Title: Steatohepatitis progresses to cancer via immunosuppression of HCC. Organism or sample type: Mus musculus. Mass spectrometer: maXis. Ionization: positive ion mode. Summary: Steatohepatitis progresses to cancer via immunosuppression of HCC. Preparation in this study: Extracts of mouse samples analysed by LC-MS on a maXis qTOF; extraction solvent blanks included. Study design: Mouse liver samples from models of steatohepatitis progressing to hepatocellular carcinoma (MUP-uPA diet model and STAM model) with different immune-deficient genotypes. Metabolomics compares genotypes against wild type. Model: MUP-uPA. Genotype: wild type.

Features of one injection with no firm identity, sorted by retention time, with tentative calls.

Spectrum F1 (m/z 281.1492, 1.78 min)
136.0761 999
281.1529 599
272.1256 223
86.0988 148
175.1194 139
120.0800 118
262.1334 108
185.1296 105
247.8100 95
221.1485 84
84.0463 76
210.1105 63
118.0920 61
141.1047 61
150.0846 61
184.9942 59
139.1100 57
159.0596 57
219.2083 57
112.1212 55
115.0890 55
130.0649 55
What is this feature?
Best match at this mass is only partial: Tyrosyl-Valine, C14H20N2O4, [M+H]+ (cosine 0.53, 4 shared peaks). Tentative formulas, best first: C14H21N2O4+ (34% of fragment height). Small ions: 136.0761 C8H10NO+, 130.0649 C9H8N+, 120.0800 C8H10N+.

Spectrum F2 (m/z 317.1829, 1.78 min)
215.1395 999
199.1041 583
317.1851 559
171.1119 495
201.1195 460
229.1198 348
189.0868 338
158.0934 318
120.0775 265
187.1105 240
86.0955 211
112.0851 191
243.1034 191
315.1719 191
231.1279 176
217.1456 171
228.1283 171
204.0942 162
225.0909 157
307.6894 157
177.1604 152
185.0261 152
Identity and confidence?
Likely formula C13H24N4O5 ([M+H]+, ion C13H25N4O5+). This scan alone may not settle the call.
Annotated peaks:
  86.0955 C5H12N+
  120.0775 C3H10N3O2+
  171.1119 C8H15N2O2+
  177.1604 C8H21N2O2+
  187.1105 C11H13N3+•
  189.0868 C7H13N2O4+
  199.1041 C4H15N4O5+
  215.1395 C10H19N2O3+
  229.1198 C13H15N3O+•
  317.1851 precursor

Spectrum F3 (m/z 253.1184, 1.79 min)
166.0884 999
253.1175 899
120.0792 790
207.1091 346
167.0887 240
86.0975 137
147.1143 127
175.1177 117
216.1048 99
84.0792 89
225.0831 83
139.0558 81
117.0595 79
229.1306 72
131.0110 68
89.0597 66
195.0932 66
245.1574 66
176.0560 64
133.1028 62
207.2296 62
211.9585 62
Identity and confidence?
Likely formula C12H16N2O4 ([M+H]+, ion C12H17N2O4+).

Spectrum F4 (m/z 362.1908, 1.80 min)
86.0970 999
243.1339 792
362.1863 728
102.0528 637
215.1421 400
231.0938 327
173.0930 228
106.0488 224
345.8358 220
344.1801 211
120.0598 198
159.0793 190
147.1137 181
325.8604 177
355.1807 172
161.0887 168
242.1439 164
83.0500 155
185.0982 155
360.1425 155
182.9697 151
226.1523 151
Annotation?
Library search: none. No formula scored well. Losses from the precursor: H2O to 344.1801. Small ions: 86.0970 C5H12N+.

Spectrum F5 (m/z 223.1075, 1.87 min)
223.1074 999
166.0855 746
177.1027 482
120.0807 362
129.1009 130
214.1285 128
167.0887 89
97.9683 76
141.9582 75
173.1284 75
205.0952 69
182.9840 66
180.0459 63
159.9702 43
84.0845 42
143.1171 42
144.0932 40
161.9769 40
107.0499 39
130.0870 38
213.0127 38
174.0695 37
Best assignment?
Likely Glycyl-phenylalanine, NCC(=O)NC(Cc1ccccc1)C(=O)O or a close isomer (C11H14N2O3, [M+H]+). Likely class: Carboxylic acids and derivatives. This scan alone may not settle the call.
Possible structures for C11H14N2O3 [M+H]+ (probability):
  Glycyl-phenylalanine, NCC(=O)NC(Cc1ccccc1)C(=O)O: 90%
  not listed: 10%
Annotated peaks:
  107.0499 C7H7O+
  120.0807 C8H10N+
  130.0870 C6H12NO2+
  166.0855 C9H12NO2+
  177.1027 C10H13N2O+
  223.1074 precursor

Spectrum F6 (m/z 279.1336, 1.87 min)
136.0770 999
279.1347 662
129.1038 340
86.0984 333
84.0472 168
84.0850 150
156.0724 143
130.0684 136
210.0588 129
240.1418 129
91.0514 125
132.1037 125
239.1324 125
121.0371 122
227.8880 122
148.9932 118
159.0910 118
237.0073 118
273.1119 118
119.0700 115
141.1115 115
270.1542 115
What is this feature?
Ion formula probably C14H19N2O4+. Much of the strong signal is not assigned to this ion.

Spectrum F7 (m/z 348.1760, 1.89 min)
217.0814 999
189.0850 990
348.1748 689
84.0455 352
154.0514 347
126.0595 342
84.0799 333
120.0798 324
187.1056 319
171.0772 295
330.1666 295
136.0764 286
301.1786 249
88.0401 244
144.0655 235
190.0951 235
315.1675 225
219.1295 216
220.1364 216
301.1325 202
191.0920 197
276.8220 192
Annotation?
Ion formula probably C14H26N3O7+. This scan alone may not settle the call.

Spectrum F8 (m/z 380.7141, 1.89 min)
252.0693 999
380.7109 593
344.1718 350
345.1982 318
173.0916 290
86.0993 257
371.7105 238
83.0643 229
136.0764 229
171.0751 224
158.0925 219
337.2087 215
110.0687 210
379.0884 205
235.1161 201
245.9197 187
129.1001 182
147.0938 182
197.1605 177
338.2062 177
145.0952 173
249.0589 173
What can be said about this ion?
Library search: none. No formula scored well. Small ions: 173.0916 C7H13N2O3+, 136.0764 C8H10NO+.

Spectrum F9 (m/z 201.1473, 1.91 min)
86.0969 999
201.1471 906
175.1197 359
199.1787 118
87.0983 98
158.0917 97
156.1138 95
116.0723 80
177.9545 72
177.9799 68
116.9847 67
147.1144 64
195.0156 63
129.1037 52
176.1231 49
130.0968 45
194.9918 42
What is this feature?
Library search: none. No formula scored well. Small ions: 158.0917 C6H12N3O2+.

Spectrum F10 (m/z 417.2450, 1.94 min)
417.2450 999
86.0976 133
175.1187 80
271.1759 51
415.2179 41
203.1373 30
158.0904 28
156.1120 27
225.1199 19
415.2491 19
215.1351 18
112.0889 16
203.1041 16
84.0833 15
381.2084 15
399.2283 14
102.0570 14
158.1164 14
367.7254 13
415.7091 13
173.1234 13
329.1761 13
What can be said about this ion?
Composition C17H33N6O6+; not identified further. This scan alone may not settle the call.

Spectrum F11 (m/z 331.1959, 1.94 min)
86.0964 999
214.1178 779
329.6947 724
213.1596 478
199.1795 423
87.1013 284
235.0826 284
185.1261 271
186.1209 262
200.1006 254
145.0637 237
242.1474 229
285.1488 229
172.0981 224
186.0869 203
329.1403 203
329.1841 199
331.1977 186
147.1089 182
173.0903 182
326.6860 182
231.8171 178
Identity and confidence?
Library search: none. No formula scored well. Small ions: 86.0964 C5H12N+.

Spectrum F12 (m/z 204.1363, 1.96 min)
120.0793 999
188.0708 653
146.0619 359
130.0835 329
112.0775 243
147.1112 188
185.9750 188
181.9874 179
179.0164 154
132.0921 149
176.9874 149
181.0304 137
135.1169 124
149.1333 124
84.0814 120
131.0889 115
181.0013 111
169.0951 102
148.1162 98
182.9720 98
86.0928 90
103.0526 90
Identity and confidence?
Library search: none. No formula scored well. Small ions: 149.1333 C11H17+, 135.1169 C10H15+, 84.0814 C5H10N+.

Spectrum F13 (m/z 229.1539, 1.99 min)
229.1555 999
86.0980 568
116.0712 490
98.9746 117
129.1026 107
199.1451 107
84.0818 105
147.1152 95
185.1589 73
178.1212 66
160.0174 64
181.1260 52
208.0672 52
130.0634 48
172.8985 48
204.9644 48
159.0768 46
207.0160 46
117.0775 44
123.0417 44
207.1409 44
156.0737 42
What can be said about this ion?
Likely formula C11H20N2O3 ([M+H]+, ion C11H21N2O3+).

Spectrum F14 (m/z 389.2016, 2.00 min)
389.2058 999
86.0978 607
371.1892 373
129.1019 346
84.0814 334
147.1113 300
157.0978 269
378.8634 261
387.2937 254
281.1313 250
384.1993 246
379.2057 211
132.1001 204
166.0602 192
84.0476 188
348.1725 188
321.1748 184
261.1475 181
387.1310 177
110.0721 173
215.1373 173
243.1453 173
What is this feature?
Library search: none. No formula scored well. Losses from the precursor: C6H10O4 to 243.1453. Small ions: 84.0814 C5H10N+.

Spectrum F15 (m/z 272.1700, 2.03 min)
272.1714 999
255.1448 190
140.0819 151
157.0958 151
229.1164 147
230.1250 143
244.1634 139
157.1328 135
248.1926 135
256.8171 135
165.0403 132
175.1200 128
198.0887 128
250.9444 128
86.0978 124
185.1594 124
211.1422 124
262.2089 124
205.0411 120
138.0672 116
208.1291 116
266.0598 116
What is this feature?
Ion formula probably C11H22N5O3+. This scan alone may not settle the call.

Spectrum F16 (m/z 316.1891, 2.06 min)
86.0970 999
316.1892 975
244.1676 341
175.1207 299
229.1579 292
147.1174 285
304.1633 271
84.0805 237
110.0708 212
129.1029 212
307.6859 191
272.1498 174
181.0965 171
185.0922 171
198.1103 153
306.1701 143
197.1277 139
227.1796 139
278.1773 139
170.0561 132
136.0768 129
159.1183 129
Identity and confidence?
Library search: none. No formula scored well. Small ions: 147.1174 C11H15+, 129.1029 C6H13N2O+, 110.0708 C5H8N3+, 86.0970 C5H12N+, 84.0805 C5H10N+.

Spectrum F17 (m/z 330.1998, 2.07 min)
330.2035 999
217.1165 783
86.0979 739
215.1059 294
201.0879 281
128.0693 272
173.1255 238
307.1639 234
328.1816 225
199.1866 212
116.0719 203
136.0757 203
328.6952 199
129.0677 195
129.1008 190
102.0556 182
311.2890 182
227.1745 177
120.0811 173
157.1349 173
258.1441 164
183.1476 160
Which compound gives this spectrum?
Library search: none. No formula scored well. Small ions: 120.0811 C8H10N+, 102.0556 C4H8NO2+.

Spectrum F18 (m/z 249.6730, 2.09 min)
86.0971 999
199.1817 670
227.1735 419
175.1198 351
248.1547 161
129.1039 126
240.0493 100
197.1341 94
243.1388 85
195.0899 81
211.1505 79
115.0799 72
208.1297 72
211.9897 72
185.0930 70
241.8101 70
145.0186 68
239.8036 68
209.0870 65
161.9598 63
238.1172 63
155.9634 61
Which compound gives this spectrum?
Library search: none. No formula scored well.

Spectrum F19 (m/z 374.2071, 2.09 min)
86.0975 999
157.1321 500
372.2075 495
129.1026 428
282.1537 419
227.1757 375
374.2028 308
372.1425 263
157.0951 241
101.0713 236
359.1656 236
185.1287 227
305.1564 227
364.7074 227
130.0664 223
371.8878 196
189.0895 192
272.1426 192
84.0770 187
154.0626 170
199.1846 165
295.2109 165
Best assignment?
Ion formula probably C20H28N3O4+. Another ion of the same compound would help confirm this.

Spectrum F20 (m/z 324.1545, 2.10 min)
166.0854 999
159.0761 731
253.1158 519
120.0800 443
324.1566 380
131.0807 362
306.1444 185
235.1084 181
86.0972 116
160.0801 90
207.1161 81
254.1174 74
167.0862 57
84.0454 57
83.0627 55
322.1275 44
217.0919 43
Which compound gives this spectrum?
Likely Ala-Ser-Phe, CC(N)C(=O)NC(CO)C(=O)NC(Cc1ccccc1)C(=O)O or a close isomer (C15H21N3O5, [M+H]+).
Possible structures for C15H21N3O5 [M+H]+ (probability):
  Ala-Ser-Phe, CC(N)C(=O)NC(CO)C(=O)NC(Cc1ccccc1)C(=O)O: 73%
  not listed: 27%
Annotated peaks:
  86.0972 C5H12N+
  120.0800 C8H10N+
  131.0807 C5H11N2O2+
  159.0761 C6H11N2O3+
  166.0854 C9H12NO2+
  235.1084 C12H15N2O3+
  306.1444 C15H20N3O4+
  324.1566 precursor

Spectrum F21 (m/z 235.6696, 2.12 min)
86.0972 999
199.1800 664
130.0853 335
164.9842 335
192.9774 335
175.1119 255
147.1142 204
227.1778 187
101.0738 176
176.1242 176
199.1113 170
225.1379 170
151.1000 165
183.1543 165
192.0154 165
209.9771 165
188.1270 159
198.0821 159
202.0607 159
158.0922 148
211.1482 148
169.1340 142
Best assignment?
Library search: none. No formula scored well.

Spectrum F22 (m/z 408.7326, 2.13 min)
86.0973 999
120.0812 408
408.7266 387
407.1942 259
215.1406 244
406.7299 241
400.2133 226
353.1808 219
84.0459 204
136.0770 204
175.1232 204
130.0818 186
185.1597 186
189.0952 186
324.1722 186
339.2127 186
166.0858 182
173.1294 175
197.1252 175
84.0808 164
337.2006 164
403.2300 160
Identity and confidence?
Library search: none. No formula scored well. Small ions: 120.0812 C8H10N+, 84.0808 C5H10N+.
